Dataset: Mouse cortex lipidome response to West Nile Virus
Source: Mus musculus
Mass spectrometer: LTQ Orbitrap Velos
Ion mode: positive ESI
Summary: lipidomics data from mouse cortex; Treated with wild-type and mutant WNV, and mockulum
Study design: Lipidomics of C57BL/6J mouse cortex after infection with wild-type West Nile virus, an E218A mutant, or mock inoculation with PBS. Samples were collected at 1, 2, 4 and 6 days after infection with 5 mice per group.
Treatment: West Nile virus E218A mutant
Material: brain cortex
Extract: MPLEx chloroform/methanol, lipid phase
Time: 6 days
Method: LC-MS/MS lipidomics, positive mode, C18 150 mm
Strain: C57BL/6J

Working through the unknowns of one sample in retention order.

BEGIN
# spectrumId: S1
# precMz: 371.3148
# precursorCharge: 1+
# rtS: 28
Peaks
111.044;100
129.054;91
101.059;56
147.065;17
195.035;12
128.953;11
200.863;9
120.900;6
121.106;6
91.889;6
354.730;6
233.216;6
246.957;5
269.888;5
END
Tentatively Di(2-ethylhexyl) adipate, CCCCC(CC)COC(=O)CCCCC(=O)OCC(CC)CCCC (C22H42O4, [M+H]+). A better scan would help confirm this. (p = 0.70).
Chance of each structure for C22H42O4 [M+H]+: Di(2-ethylhexyl) adipate, CCCCC(CC)COC(=O)CCCCC(=O)OCC(CC)CCCC (0.70); Dioctyl adipate, CCCCCCCCOC(=O)CCCCC(=O)OCCCCCCCC (0.06); not listed (0.24)
Annotated peaks: 101.059 C5H9O2+; 111.044 C6H7O2+; 129.054 C6H9O3+; 147.065 C6H11O4+

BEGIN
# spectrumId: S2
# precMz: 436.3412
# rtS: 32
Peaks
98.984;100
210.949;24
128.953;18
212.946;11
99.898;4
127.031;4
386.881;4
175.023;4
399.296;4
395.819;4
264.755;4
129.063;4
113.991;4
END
Tentative composition C26H46NO4+. A better scan would help confirm this. Some main peaks are unassigned, so the spectrum may be mixed.

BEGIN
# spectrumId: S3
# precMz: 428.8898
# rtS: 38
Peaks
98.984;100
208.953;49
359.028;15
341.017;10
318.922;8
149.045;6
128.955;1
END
Likely Tris(1,3-dichloro-2-propyl) phosphate, O=P(OC(CCl)CCl)(OC(CCl)CCl)OC(CCl)CCl or a close isomer (C9H15Cl6O4P, [M+H]+). Likely class: Organic phosphoric acids and derivatives. (p = 0.77).
Chance of each structure for C9H15Cl6O4P [M+H]+: Tris(1,3-dichloro-2-propyl) phosphate, O=P(OC(CCl)CCl)(OC(CCl)CCl)OC(CCl)CCl (0.40); not listed (0.60)
Annotated peaks: 208.953 C3H8Cl2O4P+

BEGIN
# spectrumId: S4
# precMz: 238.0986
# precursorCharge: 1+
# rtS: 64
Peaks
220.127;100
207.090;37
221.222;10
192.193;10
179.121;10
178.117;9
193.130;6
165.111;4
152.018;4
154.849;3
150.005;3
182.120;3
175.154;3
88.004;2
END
Ion formula C13H17ClNO+; adduct and structure open. A better scan would help confirm this. Some main peaks are unassigned, so the spectrum may be mixed.

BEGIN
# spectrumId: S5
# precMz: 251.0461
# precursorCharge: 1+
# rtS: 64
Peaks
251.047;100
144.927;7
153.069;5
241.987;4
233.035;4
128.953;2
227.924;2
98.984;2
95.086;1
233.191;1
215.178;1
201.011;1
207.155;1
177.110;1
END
Reads as inorganic or metal-containing ion. (p = 0.80)

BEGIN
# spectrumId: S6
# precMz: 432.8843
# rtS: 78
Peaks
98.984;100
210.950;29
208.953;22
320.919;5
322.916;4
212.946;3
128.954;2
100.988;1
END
Reads as inorganic or metal-containing ion. (p = 0.80)

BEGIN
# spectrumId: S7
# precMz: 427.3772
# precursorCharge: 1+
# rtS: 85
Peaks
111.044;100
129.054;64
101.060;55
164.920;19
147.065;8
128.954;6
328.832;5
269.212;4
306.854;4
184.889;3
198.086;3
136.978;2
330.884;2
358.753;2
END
Likely formula C26H50O4 ([M+H]+, ion C26H51O4+). Likely class: Fatty Acyls. (p = 0.98).
Chance of each structure for C26H50O4 [M+H]+: bis(8-methylnonyl) hexanedioate, CC(C)CCCCCCCOC(=O)CCCCC(=O)OCCCCCCCC(C)C (0.21); didecyl hexanedioate, CCCCCCCCCCOC(=O)CCCCC(=O)OCCCCCCCCCC (0.08); bis(5-methyl-2-propan-2-ylhexyl) hexanedioate, CC(C)CCC(COC(=O)CCCCC(=O)OCC(CCC(C)C)C(C)C)C(C)C (0.03); not listed (0.68)
Annotated peaks: 101.060 C5H9O2+; 111.044 C6H7O2+; 129.054 C6H9O3+; 147.065 C6H11O4+; 269.212 C16H29O3+

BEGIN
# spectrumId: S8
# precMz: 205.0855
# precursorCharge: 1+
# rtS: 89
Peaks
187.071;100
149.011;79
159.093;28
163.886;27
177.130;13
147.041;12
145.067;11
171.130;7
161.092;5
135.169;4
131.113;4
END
Reads as inorganic or metal-containing ion. A better scan would help confirm this. (p = 0.78)

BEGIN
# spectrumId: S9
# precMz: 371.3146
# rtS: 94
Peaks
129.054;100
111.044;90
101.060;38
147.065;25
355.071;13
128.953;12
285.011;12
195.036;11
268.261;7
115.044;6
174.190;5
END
Likely formula C22H42O4 ([M+H]+, ion C22H43O4+). (p = 0.99).
Chance of each structure for C22H42O4 [M+H]+: Di(2-ethylhexyl) adipate, CCCCC(CC)COC(=O)CCCCC(=O)OCC(CC)CCCC (0.30); Dioctyl adipate, CCCCCCCCOC(=O)CCCCC(=O)OCCCCCCCC (0.07); not listed (0.63)
Annotated peaks: 101.060 C5H9O2+; 111.044 C6H7O2+; 129.054 C6H9O3+; 147.065 C6H11O4+

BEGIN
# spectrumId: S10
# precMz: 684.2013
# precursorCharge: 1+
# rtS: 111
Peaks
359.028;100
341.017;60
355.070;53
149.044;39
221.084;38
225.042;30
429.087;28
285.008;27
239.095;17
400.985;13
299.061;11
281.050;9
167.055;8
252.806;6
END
Reads as siloxane background ion. (p = 0.95)

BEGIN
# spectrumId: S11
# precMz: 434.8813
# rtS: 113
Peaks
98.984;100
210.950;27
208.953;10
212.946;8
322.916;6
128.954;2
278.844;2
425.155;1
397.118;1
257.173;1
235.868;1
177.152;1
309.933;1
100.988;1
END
Reads as inorganic or metal-containing ion. (p = 0.80)

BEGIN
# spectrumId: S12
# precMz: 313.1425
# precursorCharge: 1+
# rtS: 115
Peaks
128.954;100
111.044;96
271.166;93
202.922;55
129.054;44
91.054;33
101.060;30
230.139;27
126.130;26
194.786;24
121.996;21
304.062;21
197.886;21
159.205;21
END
Tentative composition C19H21O4+. A better scan would help confirm this.

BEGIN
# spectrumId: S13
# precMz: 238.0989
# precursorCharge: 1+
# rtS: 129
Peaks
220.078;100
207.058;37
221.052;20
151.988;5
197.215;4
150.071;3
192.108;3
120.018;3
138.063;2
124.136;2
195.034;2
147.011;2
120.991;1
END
Ion formula C13H17ClNO+; adduct and structure open. A better scan would help confirm this. Some main peaks are unassigned, so the spectrum may be mixed.

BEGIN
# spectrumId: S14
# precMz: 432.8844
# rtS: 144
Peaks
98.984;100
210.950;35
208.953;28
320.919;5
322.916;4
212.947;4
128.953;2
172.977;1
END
Reads as inorganic or metal-containing ion. (p = 0.80)

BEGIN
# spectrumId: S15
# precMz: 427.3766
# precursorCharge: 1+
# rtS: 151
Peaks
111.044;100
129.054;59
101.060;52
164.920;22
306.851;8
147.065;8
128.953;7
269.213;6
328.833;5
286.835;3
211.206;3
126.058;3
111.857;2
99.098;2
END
Likely formula C26H50O4 ([M+H]+, ion C26H51O4+). Likely class: Fatty Acyls. (p = 0.97).
Chance of each structure for C26H50O4 [M+H]+: bis(8-methylnonyl) hexanedioate, CC(C)CCCCCCCOC(=O)CCCCC(=O)OCCCCCCCC(C)C (0.21); didecyl hexanedioate, CCCCCCCCCCOC(=O)CCCCC(=O)OCCCCCCCCCC (0.08); bis(5-methyl-2-propan-2-ylhexyl) hexanedioate, CC(C)CCC(COC(=O)CCCCC(=O)OCC(CCC(C)C)C(C)C)C(C)C (0.03); not listed (0.68)
Annotated peaks: 101.060 C5H9O2+; 111.044 C6H7O2+; 129.054 C6H9O3+; 147.065 C6H11O4+

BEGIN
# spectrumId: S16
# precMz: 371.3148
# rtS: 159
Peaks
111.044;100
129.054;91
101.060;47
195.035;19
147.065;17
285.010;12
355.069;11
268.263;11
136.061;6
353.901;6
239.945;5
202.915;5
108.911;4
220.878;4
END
Likely formula C22H42O4 ([M+H]+, ion C22H43O4+). Likely class: Fatty Acyls. (p = 0.98).
Chance of each structure for C22H42O4 [M+H]+: Di(2-ethylhexyl) adipate, CCCCC(CC)COC(=O)CCCCC(=O)OCC(CC)CCCC (0.30); Dioctyl adipate, CCCCCCCCOC(=O)CCCCC(=O)OCCCCCCCC (0.07); not listed (0.63)
Annotated peaks: 101.060 C5H9O2+; 111.044 C6H7O2+; 129.054 C6H9O3+; 147.065 C6H11O4+

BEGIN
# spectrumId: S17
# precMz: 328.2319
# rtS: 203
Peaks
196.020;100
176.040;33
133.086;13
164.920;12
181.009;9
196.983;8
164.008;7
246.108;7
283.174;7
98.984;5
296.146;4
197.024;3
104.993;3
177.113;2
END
Tentative composition C14H34NO7+. A better scan would help confirm this. Some main peaks are unassigned, so the spectrum may be mixed.

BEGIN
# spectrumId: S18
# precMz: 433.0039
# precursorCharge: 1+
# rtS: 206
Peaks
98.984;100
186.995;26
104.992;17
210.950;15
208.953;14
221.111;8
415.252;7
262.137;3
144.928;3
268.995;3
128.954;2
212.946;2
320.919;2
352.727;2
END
Reads as inorganic or metal-containing ion. A better scan would help confirm this. (p = 0.78)

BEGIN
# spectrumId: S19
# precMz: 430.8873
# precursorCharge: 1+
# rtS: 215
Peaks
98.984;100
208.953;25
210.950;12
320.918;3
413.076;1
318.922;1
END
Reads as inorganic or metal-containing ion. (p = 0.80)

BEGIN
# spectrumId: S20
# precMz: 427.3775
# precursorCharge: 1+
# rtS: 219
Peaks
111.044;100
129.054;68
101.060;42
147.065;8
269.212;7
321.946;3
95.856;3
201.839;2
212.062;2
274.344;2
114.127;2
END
Likely formula C26H50O4 ([M+H]+, ion C26H51O4+). Likely class: Fatty Acyls. (p = 0.99).
Chance of each structure for C26H50O4 [M+H]+: bis(8-methylnonyl) hexanedioate, CC(C)CCCCCCCOC(=O)CCCCC(=O)OCCCCCCCC(C)C (0.21); didecyl hexanedioate, CCCCCCCCCCOC(=O)CCCCC(=O)OCCCCCCCCCC (0.08); bis(5-methyl-2-propan-2-ylhexyl) hexanedioate, CC(C)CCC(COC(=O)CCCCC(=O)OCC(CCC(C)C)C(C)C)C(C)C (0.03); not listed (0.68)
Annotated peaks: 101.060 C5H9O2+; 111.044 C6H7O2+; 129.054 C6H9O3+; 147.065 C6H11O4+; 269.212 C16H29O3+

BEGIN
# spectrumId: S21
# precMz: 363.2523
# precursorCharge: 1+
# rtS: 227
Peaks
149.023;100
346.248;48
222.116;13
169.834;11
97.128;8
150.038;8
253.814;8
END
Tentatively Diheptyl phthalate, CCCCCCCOC(=O)c1ccccc1C(=O)OCCCCCCC or a related isomer (C22H34O4, [M+H]+). Likely class: Benzene and substituted derivatives. (p = 0.66).
Chance of each structure for C22H34O4 [M+H]+: Diheptyl phthalate, CCCCCCCOC(=O)c1ccccc1C(=O)OCCCCCCC (0.18); Diisoheptyl phthalate, CC(C)CCCCOC(=O)c1ccccc1C(=O)OCCCCC(C)C (0.05); not listed (0.77)
Annotated peaks: 149.023 C8H5O3+

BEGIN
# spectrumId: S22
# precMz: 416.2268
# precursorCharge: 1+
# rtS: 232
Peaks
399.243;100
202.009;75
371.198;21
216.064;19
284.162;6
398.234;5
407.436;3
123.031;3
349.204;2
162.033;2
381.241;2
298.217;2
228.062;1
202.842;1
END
Ion formula C20H34NO8+; adduct and structure open. A better scan would help confirm this. Some main peaks are unassigned, so the spectrum may be mixed.

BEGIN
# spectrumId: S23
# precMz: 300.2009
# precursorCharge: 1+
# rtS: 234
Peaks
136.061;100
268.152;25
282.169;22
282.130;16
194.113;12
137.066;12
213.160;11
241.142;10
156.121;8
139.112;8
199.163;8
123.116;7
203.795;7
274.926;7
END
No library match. No confident formula. By mass alone: 139.112 C9H15O+.

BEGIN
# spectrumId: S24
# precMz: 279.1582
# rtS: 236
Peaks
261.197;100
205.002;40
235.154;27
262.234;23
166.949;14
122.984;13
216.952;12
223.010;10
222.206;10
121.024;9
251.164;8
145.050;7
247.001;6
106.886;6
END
Tentative composition C16H23O4+. A better scan would help confirm this. Some main peaks are unassigned, so the spectrum may be mixed.

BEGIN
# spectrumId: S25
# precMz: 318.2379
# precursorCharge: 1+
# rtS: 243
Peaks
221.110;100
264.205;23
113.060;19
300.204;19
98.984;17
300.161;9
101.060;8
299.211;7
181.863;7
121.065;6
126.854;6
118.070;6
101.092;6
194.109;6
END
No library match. No confident formula. By mass alone: 113.060 C6H9O2+, 101.060 C5H9O2+.

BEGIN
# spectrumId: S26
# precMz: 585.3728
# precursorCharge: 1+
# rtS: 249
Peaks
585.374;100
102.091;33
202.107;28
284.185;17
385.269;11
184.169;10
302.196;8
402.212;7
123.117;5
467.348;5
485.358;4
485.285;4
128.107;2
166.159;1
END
Likely formula C30H52N2O9 ([M+H]+, ion C30H53N2O9+). (p = 0.72).
Annotated peaks: 102.091 C5H12NO+; 123.117 C9H15+; 128.107 C7H14NO+; 166.159 C11H20N+; 184.169 C11H22NO+; 202.107 C9H16NO4+; 284.185 C15H26NO4+; 302.196 C15H28NO5+; 385.269 C20H37N2O5+; 402.212 C19H32NO8+; 467.348 C26H47N2O5+; 485.285 C24H41N2O8+; 485.358 C26H49N2O6+; 585.374 C30H53N2O9+ (precursor)

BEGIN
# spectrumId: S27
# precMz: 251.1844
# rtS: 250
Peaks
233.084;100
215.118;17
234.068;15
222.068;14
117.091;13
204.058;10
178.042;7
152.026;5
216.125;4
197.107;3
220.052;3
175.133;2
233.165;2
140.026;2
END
Likely formula C12H26O5 ([M+H]+, ion C12H27O5+).

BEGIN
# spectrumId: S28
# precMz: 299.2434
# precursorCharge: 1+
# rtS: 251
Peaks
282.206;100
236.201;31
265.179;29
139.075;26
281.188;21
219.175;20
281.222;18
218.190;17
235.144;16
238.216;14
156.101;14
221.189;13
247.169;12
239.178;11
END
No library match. Formula candidates: C15H31N4O2+ (score 0.21, explains 56%).

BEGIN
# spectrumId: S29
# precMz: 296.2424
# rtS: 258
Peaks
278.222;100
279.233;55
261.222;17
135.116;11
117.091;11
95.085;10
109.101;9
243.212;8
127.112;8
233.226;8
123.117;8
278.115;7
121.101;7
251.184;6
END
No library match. No confident formula. By mass alone: 123.117 C9H15+, 109.101 C8H13+, 95.085 C7H11+.
